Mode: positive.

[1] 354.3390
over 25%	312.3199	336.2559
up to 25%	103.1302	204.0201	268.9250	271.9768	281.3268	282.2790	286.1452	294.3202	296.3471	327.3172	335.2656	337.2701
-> Ion formula probably C22H44NO2+. A better scan would help confirm this. Much of the strong signal is not assigned to this ion. Retention 30.7 min.

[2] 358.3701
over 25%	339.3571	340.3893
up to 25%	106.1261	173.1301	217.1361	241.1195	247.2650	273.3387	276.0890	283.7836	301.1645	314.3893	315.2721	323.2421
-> Ion formula probably C22H48NO2+. Retention 30.6 min.

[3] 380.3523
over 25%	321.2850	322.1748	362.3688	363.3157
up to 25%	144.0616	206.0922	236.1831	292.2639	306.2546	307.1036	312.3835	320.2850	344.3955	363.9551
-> Ion formula probably C22H47NNaO2+. Another ion of the same compound would help confirm this. Much of the strong signal is not assigned to this ion. Retention 30.6 min.

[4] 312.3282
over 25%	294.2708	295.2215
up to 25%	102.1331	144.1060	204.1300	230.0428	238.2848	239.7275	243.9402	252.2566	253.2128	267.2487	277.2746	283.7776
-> Ion formula probably C20H42NO+. A better scan would help confirm this. Much of the strong signal is not assigned to this ion. Retention 30.6 min.

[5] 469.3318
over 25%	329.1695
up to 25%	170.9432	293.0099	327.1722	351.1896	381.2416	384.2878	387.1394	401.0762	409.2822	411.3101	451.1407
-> Ion formula probably C28H46NaO4+. A better scan would help confirm this. Retention 30.7 min.

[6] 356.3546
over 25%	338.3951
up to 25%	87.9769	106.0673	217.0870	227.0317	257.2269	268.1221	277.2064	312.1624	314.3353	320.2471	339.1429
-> Composition C22H46NO2+; not identified further. A better scan would help confirm this. Much of the strong signal is not assigned to this ion. Retention 30.6 min.

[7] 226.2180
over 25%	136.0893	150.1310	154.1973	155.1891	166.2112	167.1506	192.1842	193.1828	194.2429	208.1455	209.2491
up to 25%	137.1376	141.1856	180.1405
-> Ion formula probably C14H28NO+. A better scan would help confirm this. Much of the strong signal is not assigned to this ion. Retention 30.6 min.

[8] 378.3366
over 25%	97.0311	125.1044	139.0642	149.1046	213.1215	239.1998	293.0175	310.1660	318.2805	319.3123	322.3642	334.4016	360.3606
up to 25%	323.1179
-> Composition C22H45NNaO2+; not identified further. Another ion of the same compound would help confirm this. Much of the strong signal is not assigned to this ion. Retention 30.7 min.

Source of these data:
Source: Homo sapiens
MS platform: LTQ Orbitrap Velos
Strain: HEK293T
Treatment: viral protein E plasmid
Material: cells
Time: 48 h
Dataset: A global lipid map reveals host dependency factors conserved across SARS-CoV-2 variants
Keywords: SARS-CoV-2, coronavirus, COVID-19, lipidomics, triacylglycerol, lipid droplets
